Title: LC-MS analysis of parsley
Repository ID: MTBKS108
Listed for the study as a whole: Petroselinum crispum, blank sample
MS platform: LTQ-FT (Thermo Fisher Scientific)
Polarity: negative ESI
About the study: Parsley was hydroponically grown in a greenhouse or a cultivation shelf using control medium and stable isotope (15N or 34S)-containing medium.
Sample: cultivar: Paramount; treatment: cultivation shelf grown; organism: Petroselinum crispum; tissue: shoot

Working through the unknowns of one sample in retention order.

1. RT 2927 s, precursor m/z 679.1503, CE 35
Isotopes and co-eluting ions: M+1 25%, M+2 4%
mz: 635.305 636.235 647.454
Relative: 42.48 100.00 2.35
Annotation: The ion is C30H31O18-. This scan alone may not settle the call. Some main peaks are unassigned, so the spectrum may be mixed.

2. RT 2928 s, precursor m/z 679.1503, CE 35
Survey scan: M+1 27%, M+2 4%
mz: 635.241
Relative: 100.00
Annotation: The ion is C30H31O18-. This scan alone may not settle the call. Some main peaks are unassigned, so the spectrum may be mixed.

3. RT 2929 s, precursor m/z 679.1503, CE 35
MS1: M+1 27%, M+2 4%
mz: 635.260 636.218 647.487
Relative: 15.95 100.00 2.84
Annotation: The ion is C30H31O18-. This scan alone may not settle the call. Some main peaks are unassigned, so the spectrum may be mixed.
